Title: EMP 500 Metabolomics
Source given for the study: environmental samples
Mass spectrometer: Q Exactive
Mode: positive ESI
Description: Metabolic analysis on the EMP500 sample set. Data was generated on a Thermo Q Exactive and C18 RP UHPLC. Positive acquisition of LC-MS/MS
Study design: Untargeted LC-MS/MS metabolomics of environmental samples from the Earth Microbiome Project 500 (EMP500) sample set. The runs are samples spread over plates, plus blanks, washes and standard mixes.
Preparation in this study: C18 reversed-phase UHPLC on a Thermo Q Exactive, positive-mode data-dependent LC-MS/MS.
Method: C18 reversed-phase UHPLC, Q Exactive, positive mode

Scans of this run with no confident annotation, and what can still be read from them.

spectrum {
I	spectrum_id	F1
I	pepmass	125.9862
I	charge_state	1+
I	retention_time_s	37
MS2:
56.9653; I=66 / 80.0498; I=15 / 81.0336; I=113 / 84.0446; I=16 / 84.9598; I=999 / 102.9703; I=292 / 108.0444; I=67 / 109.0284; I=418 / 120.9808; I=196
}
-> Reads as calcium adduct ion (CaC3H4NO2+). Estimated probability 0.65.

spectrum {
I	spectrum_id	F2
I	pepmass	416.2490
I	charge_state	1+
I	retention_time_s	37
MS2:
71.0858; I=265 (C5H11+) / 73.0286; I=722 (C3H5O2+) / 85.1013; I=91 (C6H13+) / 89.0598; I=999 (C4H9O2+) / 101.0596; I=211 (C5H9O2+) / 111.0444; I=240 (C6H7O2+) / 129.0545; I=190 (C6H9O3+) / 133.0859; I=776 (C6H13O3+) / 147.0653; I=304 (C6H11O4+) / 177.1132; I=197 /
205.1071; I=82 (C9H17O5+) / 255.1959; I=174 (C15H27O3+) / 371.2244; I=332 / 399.2237; I=84 (C17H35O10+ (NH3 lost))
}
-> Tentative composition C17H38NO10+. Estimated probability 0.68.
Possible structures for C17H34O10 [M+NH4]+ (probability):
  O=COCCOCCOCCOCCOCCOCCOCCOCCO (in silico): 15%
  O=C(O)CCOCCOCCOCCOCCOCCOCCOCCO: 7%
  not listed: 78%

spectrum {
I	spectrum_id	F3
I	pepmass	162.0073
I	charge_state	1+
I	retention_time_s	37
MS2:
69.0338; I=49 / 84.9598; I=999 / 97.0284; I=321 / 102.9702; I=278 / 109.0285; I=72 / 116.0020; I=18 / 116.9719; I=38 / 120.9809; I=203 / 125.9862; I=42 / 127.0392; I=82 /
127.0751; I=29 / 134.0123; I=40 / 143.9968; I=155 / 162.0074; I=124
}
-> Reads as calcium adduct ion (CaC3H8NO4+). Estimated probability 0.65.

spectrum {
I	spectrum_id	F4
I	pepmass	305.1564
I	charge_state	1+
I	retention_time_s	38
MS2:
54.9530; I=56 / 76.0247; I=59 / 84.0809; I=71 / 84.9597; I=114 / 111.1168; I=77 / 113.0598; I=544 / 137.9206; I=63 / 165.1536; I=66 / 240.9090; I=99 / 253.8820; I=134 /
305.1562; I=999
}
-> Fragments with one fitting formula: 113.0598 C6H9O2+, 111.1168 C8H15+, 84.0809 C5H10N+. No confident formula. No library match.

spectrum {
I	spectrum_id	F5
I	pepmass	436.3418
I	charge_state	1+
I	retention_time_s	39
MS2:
57.0704; I=59 (C4H9+) / 71.0861; I=190 (C5H11+) / 89.0603; I=60 / 149.0236; I=999 (C8H5O3+) / 167.0345; I=114 (C8H7O4+) / 258.1568; I=49 / 330.2635; I=51 (C18H36NO4+) / 385.9195; I=51 / 407.9244; I=48
}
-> Ion C26H46NO4+, likely [M+NH4]+ of C26H42O4; structure open. Likely class: Benzene and substituted derivatives. Estimated probability 0.92.
Possible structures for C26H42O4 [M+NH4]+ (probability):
  Dinonyl phthalate, CCCCCCCCCOC(=O)c1ccccc1C(=O)OCCCCCCCCC: 11%
  Octyl decyl phthalate, CCCCCCCCCCOC(=O)c1ccccc1C(=O)OCCCCCCCC: 5%
  1-O-heptyl 2-O-undecyl benzene-1,2-dicarboxylate, CCCCCCCCCCCOC(=O)c1ccccc1C(=O)OCCCCCCC: 4%
  bis(2-ethylheptyl) benzene-1,2-dicarboxylate, CCCCCC(CC)COC(=O)c1ccccc1C(=O)OCC(CC)CCCCC: 3%
  not listed: 77%

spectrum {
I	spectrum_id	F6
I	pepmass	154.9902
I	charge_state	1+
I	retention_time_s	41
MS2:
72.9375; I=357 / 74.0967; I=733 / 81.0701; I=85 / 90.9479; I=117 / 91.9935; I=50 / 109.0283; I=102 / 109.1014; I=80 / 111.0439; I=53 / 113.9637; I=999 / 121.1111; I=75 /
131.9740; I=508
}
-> Likely inorganic or metal-containing ion. Estimated probability 0.80.

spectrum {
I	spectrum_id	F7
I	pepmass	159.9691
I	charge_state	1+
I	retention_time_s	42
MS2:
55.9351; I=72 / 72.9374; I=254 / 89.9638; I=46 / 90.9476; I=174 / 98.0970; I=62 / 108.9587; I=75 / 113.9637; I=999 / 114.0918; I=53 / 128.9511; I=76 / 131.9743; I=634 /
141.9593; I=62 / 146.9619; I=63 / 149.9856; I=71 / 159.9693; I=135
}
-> Likely inorganic or metal-containing ion. Estimated probability 0.80.

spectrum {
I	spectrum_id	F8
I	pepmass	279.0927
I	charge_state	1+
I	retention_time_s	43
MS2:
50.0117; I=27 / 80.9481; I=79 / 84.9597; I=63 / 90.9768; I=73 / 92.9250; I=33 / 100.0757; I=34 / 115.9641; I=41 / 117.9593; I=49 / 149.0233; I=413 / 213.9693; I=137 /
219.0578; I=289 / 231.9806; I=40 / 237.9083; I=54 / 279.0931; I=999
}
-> Ion formula C18H16OP+; adduct and structure open.
